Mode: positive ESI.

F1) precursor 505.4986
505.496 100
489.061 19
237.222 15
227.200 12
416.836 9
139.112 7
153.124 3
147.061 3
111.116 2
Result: Tentative composition C34H65O2+. Elutes at 9.3 min.

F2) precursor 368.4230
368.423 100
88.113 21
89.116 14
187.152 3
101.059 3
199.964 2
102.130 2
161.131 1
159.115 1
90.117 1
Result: Tentative composition C25H54N+. Elutes at 9.4 min.

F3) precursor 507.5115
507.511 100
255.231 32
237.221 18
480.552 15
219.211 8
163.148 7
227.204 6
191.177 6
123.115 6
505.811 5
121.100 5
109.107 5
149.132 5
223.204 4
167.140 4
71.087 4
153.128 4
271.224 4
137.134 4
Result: Small ions: 163.148 C12H19+, 149.132 C11H17+. No formula scored well. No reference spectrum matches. Elutes at 9.7 min.

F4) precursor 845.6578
845.663 100 precursor
576.502 9
743.624 6 C49H84NaO3+
574.491 6
828.712 5
548.477 5
575.500 5
546.459 4
573.491 4
803.676 4
827.715 4
785.675 3
547.465 2 C33H64NaO4+
550.481 2
221.045 2 C11H9O5+
577.516 2
491.339 2
524.458 2
602.530 2
595.474 1 C39H63O4+
828.745 1
522.453 1
549.475 1
473.333 1
520.436 1
237.039 1 C11H9O6+
563.404 1
601.510 1 C37H70NaO4+
545.450 1
578.508 1
602.505 1
565.417 1 C35H58NaO4+
842.985 1
521.464 1 C35H62NaO+
757.697 1
289.250 1
Result: Tentative composition C53H90NaO6+. Likely class: Glycerolipids. Another ion of the same compound would help confirm this. Elutes at 9.8 min.

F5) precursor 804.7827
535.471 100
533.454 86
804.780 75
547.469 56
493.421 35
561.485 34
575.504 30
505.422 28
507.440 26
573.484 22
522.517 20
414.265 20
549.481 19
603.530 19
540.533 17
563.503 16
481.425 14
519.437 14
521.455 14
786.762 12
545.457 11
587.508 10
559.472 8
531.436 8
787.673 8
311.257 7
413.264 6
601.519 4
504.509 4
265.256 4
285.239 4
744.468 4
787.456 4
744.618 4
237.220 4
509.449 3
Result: Tentative composition C52H102NO4+. Elutes at 9.8 min.

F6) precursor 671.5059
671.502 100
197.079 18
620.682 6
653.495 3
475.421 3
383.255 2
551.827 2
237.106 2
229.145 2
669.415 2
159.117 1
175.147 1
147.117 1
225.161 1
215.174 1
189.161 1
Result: Mass differences fit H2O to 653.495. Small ions: 159.117 C12H15+, 147.117 C11H15+. No formula scored well. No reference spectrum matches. Elutes at 10.0 min.

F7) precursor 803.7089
803.712 100 precursor
521.454 15 C33H61O4+
549.486 12 C35H65O4+
608.672 10
575.504 6 C37H67O4+
603.536 4 C39H71O4+
577.520 3 C37H69O4+
743.456 3
352.395 3
547.469 3 C35H63O4+
296.331 2
785.700 2 C51H93O5+ (loss of H2O)
413.270 2
590.660 1
300.329 1
265.248 1
785.729 1
523.479 1
285.238 1
501.476 1
313.280 1
590.677 1
529.494 1 C36H65O2+
263.236 1
743.617 1
Result: Tentative composition C51H95O6+. Elutes at 10.1 min.

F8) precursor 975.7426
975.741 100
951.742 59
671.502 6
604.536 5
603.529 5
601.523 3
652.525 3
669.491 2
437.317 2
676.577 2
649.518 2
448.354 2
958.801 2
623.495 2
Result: Tentative composition C63H100NaO6+. Elutes at 10.1 min.

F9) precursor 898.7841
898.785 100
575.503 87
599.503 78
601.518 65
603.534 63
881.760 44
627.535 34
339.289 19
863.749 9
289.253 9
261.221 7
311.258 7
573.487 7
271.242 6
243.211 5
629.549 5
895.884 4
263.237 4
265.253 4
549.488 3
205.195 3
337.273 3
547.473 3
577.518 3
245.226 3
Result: Tentative composition C57H102NO6+. Elutes at 10.3 min.

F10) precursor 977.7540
977.757 100 precursor
953.757 62
671.501 14
625.514 7
603.535 7 C39H71O4+
649.518 5
960.797 4
950.705 2
Result: Tentative composition C63H102NaO6+. Elutes at 10.3 min.

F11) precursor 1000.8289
1000.834 100 precursor
655.568 15
983.823 8 C65H109NO5+•
677.551 5 C45H73O4+
649.522 4 C39H71NO6+•
701.549 4 C47H73O4+
653.547 3 C43H73O4+
651.533 2 C43H71O4+
679.565 2 C45H75O4+
931.771 2 C61H103O6+ (loss of C4H7N)
922.771 2 C63H102O4+•
311.244 1
922.734 1
673.518 1 C45H69O4+
675.539 1
701.597 1
271.243 1 C20H31+
627.532 1 C41H71O4+
603.533 1 C39H71O4+
653.567 1
293.227 1 C22H29+
657.574 1
940.722 1
922.317 1
623.496 1
201.163 1 C15H21+
131.085 1 C10H11+
367.318 1 C23H43O3+
265.253 1 C18H33O+
922.283 1
701.625 1 C49H81O2+
339.288 1 C21H39O3+
604.535 1
300.323 1
727.577 1
317.273 1
Result: Tentative composition C65H110NO6+. Likely class: Glycerolipids. Elutes at 10.5 min.

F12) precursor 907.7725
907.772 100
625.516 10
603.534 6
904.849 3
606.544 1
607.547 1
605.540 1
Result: Tentative composition C57H104NaO6+. Elutes at 10.6 min.

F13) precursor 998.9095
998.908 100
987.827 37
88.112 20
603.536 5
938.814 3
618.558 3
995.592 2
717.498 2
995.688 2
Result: Tentative composition C64H120NO6+. Elutes at 10.7 min.

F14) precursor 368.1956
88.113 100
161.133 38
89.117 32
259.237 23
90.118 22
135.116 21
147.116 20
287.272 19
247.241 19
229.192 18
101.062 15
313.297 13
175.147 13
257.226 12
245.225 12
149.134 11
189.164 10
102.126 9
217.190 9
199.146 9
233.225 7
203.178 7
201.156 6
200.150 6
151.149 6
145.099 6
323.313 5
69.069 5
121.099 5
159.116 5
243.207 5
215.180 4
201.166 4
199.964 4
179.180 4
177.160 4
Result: Small ions: 161.133 C12H17+, 151.149 C11H19+, 147.116 C11H15+, 69.069 C5H9+. No formula scored well. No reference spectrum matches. Elutes at 11.0 min.

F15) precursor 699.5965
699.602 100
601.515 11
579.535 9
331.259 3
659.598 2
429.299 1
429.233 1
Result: Reads as inorganic or metal-containing ion. Elutes at 11.1 min.

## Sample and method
Organism: Homo sapiens
Medium: delipidated serum DMEM
Method: QTOF positive mode
Material: cells
Treatment: oleic acid
Time: 24 h
Dose: 200 uM
Genotype: non-target control
Strain: Huh7 Lok cell line
Dataset: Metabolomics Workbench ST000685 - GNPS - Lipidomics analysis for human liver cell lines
